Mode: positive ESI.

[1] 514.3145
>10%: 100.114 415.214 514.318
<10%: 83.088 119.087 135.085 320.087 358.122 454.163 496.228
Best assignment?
Small ions: 119.087 C9H11+, 100.114 C6H14N+. Retention time: 47 s.

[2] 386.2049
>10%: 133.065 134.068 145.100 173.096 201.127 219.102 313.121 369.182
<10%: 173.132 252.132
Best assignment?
Ranked ion formulas (unconfirmed): C21H28N3O4+ (score 0.58, explains 81%). Assuming C21H28N3O4+: fragment formulas: 369.182 C21H25N2O4+, 313.121 C17H17N2O4+, 219.102 C13H15O3+, 201.127 C14H17O+, 173.132 C13H17+, 173.096 C12H13O+, 133.065 C9H9O+. Retention time: 52 s.

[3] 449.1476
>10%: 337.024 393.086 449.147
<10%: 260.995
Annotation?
Losses from the precursor: C4H8 to 393.086. Ranked ion formulas (unconfirmed): C20H25N4O6S+ (score 0.18, explains 84%); C24H27NaO5P+ (score 0.08, explains 88%). Retention time: 54 s.

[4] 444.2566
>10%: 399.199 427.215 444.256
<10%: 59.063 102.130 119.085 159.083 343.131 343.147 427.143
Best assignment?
Losses from the precursor: C2H7N to 399.199. Ranked ion formulas (unconfirmed): C26H38NO3S+ (score 0.13, explains 58%). Retention time: 56 s.

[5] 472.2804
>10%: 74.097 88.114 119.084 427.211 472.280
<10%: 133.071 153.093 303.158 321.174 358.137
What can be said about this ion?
Small ions: 88.114 C5H14N+, 74.097 C4H12N+. Retention time: 56 s.

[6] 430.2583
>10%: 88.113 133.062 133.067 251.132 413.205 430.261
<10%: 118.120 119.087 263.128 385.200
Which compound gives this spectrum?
Losses from the precursor: C2H7N to 385.200. Small ions: 88.113 C5H14N+. Retention time: 59 s.

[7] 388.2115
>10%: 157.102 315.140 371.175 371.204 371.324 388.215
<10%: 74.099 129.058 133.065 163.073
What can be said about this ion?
Small ions: 157.102 C12H13+. Retention time: 61 s.

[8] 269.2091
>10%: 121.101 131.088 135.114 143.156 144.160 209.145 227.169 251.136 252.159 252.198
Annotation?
Unassigned. Retention time: 63 s.

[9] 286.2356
>10%: 109.101 [C8H13+ loss of C8H19NO3] 115.053 135.112 137.133 [C10H17+ loss of C6H15NO3] 215.185 233.193 251.202 [C16H27O2+ loss of H2O + NH3] 269.210 [C16H29O3+ loss of NH3] 269.248 286.238 [C16H32NO3+ precursor]
Identity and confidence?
Best ion formula, uncertain: C16H32NO3+. A better scan would help confirm this. Retention time: 63 s.

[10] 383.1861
>10%: 130.941 133.066 [C9H9O+] 157.100 169.102 [C13H13+] 172.980 187.115 233.118 [C14H17O3+ loss of C9H10O2] 301.124 [C21H17O2+ loss of C2H10O3] 301.145 [C18H21O4+ loss of C5H6O] 383.182 [C23H27O5+ precursor]
Annotation?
Best ion formula, uncertain: C23H27O5+. This ion alone may not settle the call. Retention time: 64 s.

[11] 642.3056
>10%: 149.022 205.086 [C12H13O3+] 313.143 [C19H21O4+] 330.166
<10%: 91.058
Identity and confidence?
[2M+NH4]+ of C19H20O4; probably Benzyl butyl phthalate, CCCCOC(=O)c1ccccc1C(=O)OCc1ccccc1 or a near isomer. This ion alone may not settle the call. Retention time: 64 s.

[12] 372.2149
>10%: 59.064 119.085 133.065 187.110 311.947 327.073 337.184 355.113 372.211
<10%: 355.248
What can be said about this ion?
Unknown. Retention time: 66 s.

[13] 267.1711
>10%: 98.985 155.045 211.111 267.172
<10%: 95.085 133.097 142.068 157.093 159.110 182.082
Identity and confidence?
Ranked ion formulas (unconfirmed): C12H28O4P+ (score 0.31, explains 49%). Retention time: 68 s.

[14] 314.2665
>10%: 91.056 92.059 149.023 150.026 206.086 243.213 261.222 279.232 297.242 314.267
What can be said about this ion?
Best ion formula, uncertain: C18H36NO3+. A better scan would help confirm this. Retention time: 69 s.

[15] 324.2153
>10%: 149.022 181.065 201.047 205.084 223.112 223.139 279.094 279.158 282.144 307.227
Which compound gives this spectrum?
Best ion formula, uncertain: C18H30NO4+. The call may need more than this one scan. Retention time: 71 s.

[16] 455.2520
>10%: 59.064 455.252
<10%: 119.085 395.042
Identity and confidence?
The ion is C26H35N2O5+. This ion alone may not settle the call. Retention time: 72 s.

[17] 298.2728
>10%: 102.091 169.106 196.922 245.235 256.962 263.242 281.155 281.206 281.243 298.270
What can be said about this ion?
Best ion formula, uncertain: C18H36NO2+. Retention time: 74 s.

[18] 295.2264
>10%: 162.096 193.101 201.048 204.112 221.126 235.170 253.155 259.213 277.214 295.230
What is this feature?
Best ion formula, uncertain: C18H31O3+. Retention time: 75 s.

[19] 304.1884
>10%: 107.048 [C7H7O+ loss of C11H19NO2] 113.060 [C6H9O2+ loss of C12H17NO] 135.080 [C9H11O+ loss of C9H15NO2] 193.126 231.079 262.978 287.157 304.189 [C18H26NO3+ precursor]
<10%: 199.171 [C12H23O2+ loss of C6H3NO] 287.215
Best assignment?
Best ion formula, uncertain: C18H26NO3+. Retention time: 76 s.
Possible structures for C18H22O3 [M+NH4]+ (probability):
4-[2-[4-(2-hydroxypropoxy)phenyl]propan-2-yl]phenol, CC(O)COc1ccc(C(C)(C)c2ccc(O)cc2)cc1, p=0.18
none of these, p=0.82

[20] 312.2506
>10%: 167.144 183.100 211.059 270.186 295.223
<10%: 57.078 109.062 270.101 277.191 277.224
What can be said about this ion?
Losses from the precursor: NH3 to 295.223. Retention time: 76 s.

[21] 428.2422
>10%: 133.067 249.113 [C14H17O4+ loss of C11H17NO]
<10%: 88.111 100.114 102.128 128.956 151.076 [C9H11O2+] 411.192
Which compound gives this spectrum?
Best ion formula, uncertain: C25H34NO5+. Retention time: 77 s.

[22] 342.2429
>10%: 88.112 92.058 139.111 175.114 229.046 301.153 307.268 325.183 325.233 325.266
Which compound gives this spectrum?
Small ions: 88.112 C5H14N+. Retention time: 79 s.

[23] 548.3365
>10%: 184.072 [C5H15NO4P+] 475.128 531.379 548.334 [C27H51NO8P+ precursor]
<10%: 118.120 125.000 [C2H6O4P+] 381.074 531.208
Identity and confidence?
Best ion formula, uncertain: C27H51NO8P+. Retention time: 82 s.

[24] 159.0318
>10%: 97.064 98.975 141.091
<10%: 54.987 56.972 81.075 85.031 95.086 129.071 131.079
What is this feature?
Unknown. Retention time: 83 s.

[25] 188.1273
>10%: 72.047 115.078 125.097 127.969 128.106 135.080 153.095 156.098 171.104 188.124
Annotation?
Losses from the precursor: C2H4O2 to 128.106. Small ions: 125.097 C8H13O+. Retention time: 84 s.

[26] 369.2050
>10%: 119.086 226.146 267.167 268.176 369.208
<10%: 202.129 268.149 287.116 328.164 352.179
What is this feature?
Losses from the precursor: NH3 to 352.179. Small ions: 119.086 C9H11+. Retention time: 86 s.

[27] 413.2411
>10%: 59.062 [C2H7N2+] 119.087 223.090 265.048 413.243 [C24H33N2O4+ precursor]
<10%: 128.957 133.064 [C9H9O+]
Identity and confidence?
Best ion formula, uncertain: C24H33N2O4+. This ion alone may not settle the call. Retention time: 86 s.

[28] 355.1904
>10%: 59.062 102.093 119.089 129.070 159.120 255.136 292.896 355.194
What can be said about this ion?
The ion is C22H27O4+. This ion alone may not settle the call. Retention time: 88 s.

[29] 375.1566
>10%: 141.070 [C11H9+] 142.077 157.103 [C12H13+] 173.057 [C9H10NaO2+] 225.091 375.160 [C22H24NaO4+ precursor]
<10%: 129.068 225.132
Best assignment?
Likely formula C22H24O4 ([M+Na]+, ion C22H24NaO4+). Retention time: 89 s.

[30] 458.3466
>10%: 291.234 315.179 [C16H27O6+ loss of C9H21N] 441.323 [C25H45O6+ loss of NH3] 458.349 [C25H48NO6+ precursor]
<10%: 89.063 119.083 121.061 165.090 227.131 441.250
Identity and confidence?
Best ion formula, uncertain: C25H48NO6+. The call may need more than this one scan. Retention time: 89 s.
Possible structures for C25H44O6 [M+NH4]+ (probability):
CCCCCCCCCc1ccc(OCCOCCOCCOCCOCCO)cc1, p=0.15
none of these, p=0.85

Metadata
Sample origin: Homo sapiens
Time: 7 days
Dose: 1 uM
Material: white adipose tissue
Method: positive ion mode
Data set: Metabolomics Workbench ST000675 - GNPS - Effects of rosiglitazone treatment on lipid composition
Tags: Metabolomics Workbench, ST000675, MS analysis
